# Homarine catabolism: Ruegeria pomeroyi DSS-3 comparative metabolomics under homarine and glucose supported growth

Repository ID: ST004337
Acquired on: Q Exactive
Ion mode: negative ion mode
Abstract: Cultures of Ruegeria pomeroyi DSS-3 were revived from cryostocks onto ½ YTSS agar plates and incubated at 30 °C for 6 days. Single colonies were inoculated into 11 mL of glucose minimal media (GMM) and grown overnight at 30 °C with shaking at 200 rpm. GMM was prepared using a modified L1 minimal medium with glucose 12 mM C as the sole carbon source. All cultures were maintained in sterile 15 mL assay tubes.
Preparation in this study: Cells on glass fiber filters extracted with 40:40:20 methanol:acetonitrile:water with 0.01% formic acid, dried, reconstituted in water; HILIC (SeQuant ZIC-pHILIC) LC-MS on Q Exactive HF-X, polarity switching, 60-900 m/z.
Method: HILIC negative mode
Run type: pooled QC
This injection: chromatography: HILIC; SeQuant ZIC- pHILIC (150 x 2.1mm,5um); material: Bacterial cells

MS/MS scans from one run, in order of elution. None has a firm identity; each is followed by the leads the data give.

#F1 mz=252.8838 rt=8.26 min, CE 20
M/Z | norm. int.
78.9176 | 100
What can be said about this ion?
Likely inorganic or metal-containing ion. Estimated probability 0.65.

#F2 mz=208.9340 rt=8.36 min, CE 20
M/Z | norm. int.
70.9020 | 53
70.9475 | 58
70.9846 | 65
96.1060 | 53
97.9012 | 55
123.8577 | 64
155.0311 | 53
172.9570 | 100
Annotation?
Likely inorganic or metal-containing ion. Estimated probability 0.65.

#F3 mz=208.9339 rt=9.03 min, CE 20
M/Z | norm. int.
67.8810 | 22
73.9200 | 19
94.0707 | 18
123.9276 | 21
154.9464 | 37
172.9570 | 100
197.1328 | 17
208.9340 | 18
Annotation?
Likely inorganic or metal-containing ion. Estimated probability 0.65.
